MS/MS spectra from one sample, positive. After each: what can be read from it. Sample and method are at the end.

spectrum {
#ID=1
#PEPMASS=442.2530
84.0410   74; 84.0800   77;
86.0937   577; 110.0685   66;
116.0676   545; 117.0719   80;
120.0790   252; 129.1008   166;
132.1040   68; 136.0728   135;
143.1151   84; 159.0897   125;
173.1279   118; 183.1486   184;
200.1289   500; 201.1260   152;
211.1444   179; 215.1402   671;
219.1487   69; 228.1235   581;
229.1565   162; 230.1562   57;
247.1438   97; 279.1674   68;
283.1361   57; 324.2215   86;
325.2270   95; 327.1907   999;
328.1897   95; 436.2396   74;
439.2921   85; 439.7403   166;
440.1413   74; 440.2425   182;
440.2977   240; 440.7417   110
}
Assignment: By mass alone: 173.1279 C8H17N2O2+, 84.0800 C5H10N+. No formula scored well. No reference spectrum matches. tR 204 s.

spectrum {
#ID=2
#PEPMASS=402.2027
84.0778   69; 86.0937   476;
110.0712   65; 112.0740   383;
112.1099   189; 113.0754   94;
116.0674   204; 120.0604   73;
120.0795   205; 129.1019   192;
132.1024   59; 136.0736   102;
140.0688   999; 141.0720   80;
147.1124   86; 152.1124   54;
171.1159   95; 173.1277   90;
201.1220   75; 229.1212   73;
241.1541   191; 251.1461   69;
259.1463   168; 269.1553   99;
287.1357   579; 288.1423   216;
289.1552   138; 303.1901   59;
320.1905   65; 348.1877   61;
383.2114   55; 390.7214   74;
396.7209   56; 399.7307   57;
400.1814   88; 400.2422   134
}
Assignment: Best ion formula, uncertain: C21H28N3O5+. A better scan would help confirm this. Some main peaks are unassigned, so the spectrum may be mixed. tR 204 s.

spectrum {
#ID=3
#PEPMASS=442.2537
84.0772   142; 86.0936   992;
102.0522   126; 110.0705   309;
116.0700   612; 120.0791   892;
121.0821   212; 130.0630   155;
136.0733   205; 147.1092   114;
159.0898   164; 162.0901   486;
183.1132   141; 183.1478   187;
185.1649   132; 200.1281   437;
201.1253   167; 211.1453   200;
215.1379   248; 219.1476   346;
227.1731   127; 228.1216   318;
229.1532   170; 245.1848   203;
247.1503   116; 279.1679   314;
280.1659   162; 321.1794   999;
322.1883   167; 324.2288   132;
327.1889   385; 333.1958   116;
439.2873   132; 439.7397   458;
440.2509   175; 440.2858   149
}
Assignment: Tentatively COC(=O)CCC(=O)NC(CC(C)C)C(=O)NC(C(=O)N1CCCC1C(=O)O)C(C)C or a related isomer (C21H35N3O7, [M+H]+). A better scan would help confirm this. tR 206 s.
Candidates for C21H35N3O7 [M+H]+, with the chance of each: 9% COC(=O)CCC(=O)NC(CC(C)C)C(=O)NC(C(=O)N1CCCC1C(=O)O)C(C)C; 3% CC(C)CC(NC(=O)CCCC(=O)O)C(=O)NC(C(=O)N1CCCC1C(=O)O)C(C)C (in silico); 88% something else

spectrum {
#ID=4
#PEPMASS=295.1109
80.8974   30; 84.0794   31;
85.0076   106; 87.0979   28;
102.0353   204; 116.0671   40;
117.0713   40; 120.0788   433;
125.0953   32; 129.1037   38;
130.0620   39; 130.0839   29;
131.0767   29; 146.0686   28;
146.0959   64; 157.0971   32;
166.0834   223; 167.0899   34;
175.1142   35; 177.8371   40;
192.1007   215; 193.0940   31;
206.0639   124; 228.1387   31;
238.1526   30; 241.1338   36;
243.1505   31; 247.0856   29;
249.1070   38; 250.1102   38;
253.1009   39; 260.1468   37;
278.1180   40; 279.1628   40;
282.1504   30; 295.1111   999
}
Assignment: Best ion formula, uncertain: C14H19N2O3S+. A better scan would help confirm this. tR 190 s.

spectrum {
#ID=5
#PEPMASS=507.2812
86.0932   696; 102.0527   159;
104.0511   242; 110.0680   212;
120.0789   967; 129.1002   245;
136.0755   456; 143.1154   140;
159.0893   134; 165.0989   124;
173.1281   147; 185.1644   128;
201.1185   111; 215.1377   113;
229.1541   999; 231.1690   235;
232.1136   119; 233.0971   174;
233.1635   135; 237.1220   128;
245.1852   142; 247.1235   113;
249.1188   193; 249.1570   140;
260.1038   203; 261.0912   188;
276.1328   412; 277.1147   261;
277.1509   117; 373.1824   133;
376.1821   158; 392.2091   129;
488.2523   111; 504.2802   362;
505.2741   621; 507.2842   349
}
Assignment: Best ion formula, uncertain: C25H39N4O7+. tR 197 s.

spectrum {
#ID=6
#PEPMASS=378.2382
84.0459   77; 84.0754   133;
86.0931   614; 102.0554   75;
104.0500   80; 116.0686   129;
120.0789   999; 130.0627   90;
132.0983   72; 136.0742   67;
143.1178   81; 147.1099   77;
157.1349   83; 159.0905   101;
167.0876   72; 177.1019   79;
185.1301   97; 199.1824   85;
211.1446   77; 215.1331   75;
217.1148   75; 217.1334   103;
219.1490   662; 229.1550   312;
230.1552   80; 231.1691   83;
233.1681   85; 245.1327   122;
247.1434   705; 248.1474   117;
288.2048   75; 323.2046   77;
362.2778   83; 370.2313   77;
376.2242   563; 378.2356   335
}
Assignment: Peaks explained: 247.1434 C14H19N2O2+, 219.1490 C13H19N2O+, 217.1334 C13H17N2O+. Likely formula C20H31N3O4 ([M+H]+, ion C20H32N3O4+). tR 195 s.

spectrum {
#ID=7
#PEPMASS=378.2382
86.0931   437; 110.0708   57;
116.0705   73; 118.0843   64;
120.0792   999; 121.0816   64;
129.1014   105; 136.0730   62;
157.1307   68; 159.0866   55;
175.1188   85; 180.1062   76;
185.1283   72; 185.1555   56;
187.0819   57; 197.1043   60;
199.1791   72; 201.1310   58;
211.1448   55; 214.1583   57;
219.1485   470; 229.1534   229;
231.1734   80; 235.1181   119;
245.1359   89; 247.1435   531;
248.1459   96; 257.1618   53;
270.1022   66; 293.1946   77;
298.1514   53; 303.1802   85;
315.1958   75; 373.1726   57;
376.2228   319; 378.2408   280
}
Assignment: Fragment formulas: 247.1435 C14H19N2O2+, 231.1734 C16H23O+, 229.1534 C11H21N2O3+, 219.1485 C13H19N2O+, 129.1014 C6H13N2O+, 116.0705 C5H10NO2+. Likely formula C20H31N3O4 ([M+H]+, ion C20H32N3O4+). tR 196 s.

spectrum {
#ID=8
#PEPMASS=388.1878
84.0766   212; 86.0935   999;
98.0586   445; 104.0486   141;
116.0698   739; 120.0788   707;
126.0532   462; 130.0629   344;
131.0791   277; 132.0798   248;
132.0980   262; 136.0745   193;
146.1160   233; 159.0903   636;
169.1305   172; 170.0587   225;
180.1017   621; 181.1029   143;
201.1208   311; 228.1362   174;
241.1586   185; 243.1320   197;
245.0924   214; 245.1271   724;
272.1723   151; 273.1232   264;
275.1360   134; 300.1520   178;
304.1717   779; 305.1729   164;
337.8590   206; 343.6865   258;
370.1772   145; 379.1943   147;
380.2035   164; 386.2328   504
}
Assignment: Losses from the precursor: H2O to 370.1772. Best ion formula, uncertain: C20H26N3O5+. A better scan would help confirm this. tR 197 s.

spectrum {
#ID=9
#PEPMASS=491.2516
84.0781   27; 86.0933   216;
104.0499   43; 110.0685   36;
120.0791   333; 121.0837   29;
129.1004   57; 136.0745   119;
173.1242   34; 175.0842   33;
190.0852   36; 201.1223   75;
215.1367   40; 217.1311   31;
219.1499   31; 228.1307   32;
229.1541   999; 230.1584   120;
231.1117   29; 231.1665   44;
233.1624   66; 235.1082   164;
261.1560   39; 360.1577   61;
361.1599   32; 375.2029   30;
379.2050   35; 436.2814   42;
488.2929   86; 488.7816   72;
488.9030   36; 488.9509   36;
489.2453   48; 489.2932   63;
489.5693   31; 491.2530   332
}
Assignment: Peaks explained: 360.1577 C23H22NO3+, 229.1541 C11H21N2O3+, 201.1223 C9H17N2O3+, 136.0745 C8H10NO+. Likely formula C24H34N4O7 ([M+H]+, ion C24H35N4O7+). tR 196 s.
Candidates for C24H34N4O7 [M+H]+, with the chance of each: 12% CCC(C)C(NC(=O)C1CCCN1C(=O)C(Cc1ccccc1)NC(=O)C(N)CC(=O)O)C(=O)O (in silico); 3% CC(C)CC(NC(=O)C1CCCN1C(=O)C(Cc1ccccc1)NC(=O)C(N)CC(=O)O)C(=O)O (in silico); 85% something else

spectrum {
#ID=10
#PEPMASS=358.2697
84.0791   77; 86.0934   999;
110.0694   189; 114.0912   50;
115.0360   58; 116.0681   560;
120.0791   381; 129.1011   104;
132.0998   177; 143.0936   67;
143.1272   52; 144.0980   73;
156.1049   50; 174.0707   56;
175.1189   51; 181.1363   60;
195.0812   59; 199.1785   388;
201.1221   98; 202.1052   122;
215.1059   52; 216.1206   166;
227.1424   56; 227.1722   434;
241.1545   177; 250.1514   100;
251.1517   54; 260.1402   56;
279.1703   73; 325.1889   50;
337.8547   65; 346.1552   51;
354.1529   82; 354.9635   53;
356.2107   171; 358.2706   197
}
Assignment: The ion is C18H36N3O4+. A better scan would help confirm this. Some main peaks are unassigned, so the spectrum may be mixed. tR 193 s.

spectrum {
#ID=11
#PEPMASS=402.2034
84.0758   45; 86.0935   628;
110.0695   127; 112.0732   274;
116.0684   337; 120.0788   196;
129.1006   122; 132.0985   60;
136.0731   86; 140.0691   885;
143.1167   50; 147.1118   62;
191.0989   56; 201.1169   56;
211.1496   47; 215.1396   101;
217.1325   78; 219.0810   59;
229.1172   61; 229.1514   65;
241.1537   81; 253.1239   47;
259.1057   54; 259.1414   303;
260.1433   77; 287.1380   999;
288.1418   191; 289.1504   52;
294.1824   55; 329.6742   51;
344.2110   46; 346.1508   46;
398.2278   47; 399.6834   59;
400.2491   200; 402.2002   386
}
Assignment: Likely formula C21H27N3O5 ([M+H]+, ion C21H28N3O5+). A better scan would help confirm this. tR 203 s.

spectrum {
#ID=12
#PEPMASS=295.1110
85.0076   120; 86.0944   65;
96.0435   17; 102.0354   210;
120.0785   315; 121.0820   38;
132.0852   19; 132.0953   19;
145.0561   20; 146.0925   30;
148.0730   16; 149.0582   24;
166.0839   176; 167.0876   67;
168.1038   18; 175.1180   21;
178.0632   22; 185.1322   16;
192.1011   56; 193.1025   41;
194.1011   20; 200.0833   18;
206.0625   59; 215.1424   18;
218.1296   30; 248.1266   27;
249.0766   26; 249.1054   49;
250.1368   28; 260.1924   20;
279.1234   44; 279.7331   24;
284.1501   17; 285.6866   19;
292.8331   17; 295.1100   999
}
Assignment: Losses from the precursor: CH2O2 to 249.1054. Best ion formula, uncertain: C14H19N2O3S+. A better scan would help confirm this. tR 191 s.

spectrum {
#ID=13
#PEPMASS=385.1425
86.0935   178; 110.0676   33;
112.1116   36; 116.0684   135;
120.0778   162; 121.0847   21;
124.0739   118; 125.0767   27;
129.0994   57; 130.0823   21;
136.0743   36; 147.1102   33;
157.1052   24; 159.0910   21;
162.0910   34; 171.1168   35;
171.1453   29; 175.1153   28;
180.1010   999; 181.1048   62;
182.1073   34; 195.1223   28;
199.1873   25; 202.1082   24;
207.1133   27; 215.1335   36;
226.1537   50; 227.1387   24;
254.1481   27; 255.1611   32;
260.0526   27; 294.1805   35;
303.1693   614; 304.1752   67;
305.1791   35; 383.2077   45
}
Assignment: Best ion formula, uncertain: C17H25N2O6S+. A better scan would help confirm this. tR 199 s.

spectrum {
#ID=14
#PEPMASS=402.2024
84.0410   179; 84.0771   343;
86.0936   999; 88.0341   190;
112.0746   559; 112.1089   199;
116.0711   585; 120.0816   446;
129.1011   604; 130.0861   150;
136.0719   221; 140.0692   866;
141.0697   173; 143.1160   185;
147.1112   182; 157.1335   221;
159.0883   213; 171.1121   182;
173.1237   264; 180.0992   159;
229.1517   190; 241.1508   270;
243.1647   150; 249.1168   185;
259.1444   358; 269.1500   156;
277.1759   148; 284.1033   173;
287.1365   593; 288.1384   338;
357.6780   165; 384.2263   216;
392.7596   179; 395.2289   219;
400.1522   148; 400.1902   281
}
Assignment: Best ion formula, uncertain: C21H28N3O5+. A better scan would help confirm this. tR 206 s.

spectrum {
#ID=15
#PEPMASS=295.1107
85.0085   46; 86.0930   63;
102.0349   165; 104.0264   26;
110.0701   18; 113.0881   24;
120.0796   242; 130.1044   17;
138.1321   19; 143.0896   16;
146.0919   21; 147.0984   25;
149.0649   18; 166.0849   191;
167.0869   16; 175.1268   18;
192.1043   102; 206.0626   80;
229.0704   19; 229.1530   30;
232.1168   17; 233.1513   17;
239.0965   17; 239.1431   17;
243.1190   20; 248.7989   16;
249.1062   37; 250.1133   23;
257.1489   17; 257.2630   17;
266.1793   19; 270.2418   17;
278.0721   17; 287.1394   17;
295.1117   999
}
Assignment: By mass alone: 146.0919 C5H12N3O2+, 120.0796 C8H10N+. Possible markers: 120.0796 (phenylalanine immonium). No formula scored well. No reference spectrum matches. tR 192 s.

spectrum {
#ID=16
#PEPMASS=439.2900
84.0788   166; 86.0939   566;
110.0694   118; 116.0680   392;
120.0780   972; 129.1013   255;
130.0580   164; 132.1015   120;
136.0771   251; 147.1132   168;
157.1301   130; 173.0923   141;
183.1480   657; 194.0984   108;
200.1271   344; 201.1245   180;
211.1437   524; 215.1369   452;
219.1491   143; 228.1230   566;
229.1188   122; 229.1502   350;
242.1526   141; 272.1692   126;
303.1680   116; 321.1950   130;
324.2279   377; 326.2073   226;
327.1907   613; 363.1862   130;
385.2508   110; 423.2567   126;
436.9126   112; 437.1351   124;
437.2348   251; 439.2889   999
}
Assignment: Likely formula C22H38N4O5 ([M+H]+, ion C22H39N4O5+). Class: Polypeptides. A better scan would help confirm this. tR 205 s.

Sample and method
Organism or sample type: Mus musculus
MS platform: maXis
Preparation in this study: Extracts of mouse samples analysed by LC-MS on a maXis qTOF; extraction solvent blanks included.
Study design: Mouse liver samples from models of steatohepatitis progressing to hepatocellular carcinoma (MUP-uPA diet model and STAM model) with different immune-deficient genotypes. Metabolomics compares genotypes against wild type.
Model: MUP-uPA
Genotype: Iga knockout
Data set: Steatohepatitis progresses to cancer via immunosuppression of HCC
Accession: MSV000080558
